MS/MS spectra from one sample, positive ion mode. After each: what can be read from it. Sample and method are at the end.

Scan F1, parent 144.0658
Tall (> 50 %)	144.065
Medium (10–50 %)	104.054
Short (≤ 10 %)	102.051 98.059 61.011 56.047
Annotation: Best ion formula, uncertain: C6H10NO3+. This scan alone may not settle the call. Retention time: 450 s.

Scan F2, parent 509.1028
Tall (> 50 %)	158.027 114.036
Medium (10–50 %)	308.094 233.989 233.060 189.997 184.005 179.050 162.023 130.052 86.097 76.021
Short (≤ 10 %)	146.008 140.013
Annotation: By mass alone: 86.097 C5H12N+. No formula scored well. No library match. Retention time: 464 s.

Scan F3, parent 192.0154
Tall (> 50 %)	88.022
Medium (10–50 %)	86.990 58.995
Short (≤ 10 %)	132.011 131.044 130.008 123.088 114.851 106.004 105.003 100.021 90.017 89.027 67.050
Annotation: Likely formula C6H9NO2S2 ([M+H]+, ion C6H10NO2S2+). Retention time: 467 s.
Ranked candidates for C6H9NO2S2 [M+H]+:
  0.07 O=C(O)C1CSC2CSCN21 (in silico)
  0.04 O=C(O)C1CSC(CCS)=N1 (in silico)
  0.89 none of these
Fragment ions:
  132.011 = C4H6NO2S+
  88.022 = C3H6NS+
  86.990 = C3H3OS+
  58.995 = C2H3S+

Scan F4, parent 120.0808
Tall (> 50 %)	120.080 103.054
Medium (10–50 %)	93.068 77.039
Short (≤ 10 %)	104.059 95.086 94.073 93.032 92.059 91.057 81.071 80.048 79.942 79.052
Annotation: Best ion formula, uncertain: C8H10N+. This scan alone may not settle the call. Retention time: 468 s.
Fragment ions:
  120.080 = C8H10N+ (precursor)
  103.054 = C8H7+
  77.039 = C6H5+

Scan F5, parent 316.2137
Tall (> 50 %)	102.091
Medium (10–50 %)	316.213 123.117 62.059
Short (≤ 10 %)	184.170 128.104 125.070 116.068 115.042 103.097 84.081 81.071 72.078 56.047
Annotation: Likely formula C16H29NO5 ([M+H]+, ion C16H30NO5+). Class: Fatty Acyls. Retention time: 489 s.
Ranked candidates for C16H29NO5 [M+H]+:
  0.11 COC(=O)CCC(=O)OCCN1C(C)(C)CC(O)CC1(C)C
  0.03 CC1(C)CC(OC(=O)CCCC(=O)O)CC(C)(C)N1CCO (in silico)
  0.03 COC(=O)CCC(=O)OC1CC(C)(C)N(CCO)C(C)(C)C1 (in silico)
  0.83 none of these
Fragment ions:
  316.213 = C16H30NO5+ (precursor)
  184.170 = C11H22NO+
  123.117 = C9H15+
  102.091 = C5H12NO+

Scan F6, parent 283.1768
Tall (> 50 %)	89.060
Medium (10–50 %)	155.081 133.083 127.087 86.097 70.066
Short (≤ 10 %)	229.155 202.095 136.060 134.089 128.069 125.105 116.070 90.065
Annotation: By mass alone: 89.060 C4H9O2+, 86.097 C5H12N+, 70.066 C4H8N+. Possible markers: 89.060 (polyethylene glycol unit), 86.097 (leucine or isoleucine immonium), 70.066 (proline immonium). No formula scored well. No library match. Retention time: 462 s.

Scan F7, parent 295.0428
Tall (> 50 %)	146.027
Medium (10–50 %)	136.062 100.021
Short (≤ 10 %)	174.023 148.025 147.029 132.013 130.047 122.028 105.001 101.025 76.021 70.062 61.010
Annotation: Best ion formula, uncertain: C9H15N2O5S2+. Class: Carboxylic acids and derivatives. Retention time: 442 s.
Ranked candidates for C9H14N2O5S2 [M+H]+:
  0.07 CC1(C(=O)NC(CS)C(=O)O)NC(C(=O)O)CS1 (in silico)
  0.03 O=C(O)C(CS)NC(=O)C1CSCC(C(=O)O)N1 (in silico)
  0.90 none of these
Fragment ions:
  174.023 = C6H8NO3S+
  146.027 = C5H8NO2S+
  136.062 = C7H8N2O+•
  122.028 = C3H8NO2S+
  105.001 = C3H5O2S+
  100.021 = C4H6NS+
  61.010 = C2H5S+

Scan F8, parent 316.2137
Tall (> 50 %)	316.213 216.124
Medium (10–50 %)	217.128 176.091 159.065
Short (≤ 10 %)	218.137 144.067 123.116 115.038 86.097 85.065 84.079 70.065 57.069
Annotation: Best ion formula, uncertain: C16H30NO5+. The call may need more than this one scan. Retention time: 458 s.

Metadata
Organism: Homo sapiens
Mass spectrometer: 6545 Q-TOF LC/MS
Preparation in this study: 5 million A549 cells extracted with cold methanol/water, lyophilized, redissolved in acetonitrile/water; Agilent 1290 UHPLC with Poroshell 120 SB-C18 column, Agilent 6545 Q-TOF.
Strain: A549
Material: lung cancer cell lysate
Project: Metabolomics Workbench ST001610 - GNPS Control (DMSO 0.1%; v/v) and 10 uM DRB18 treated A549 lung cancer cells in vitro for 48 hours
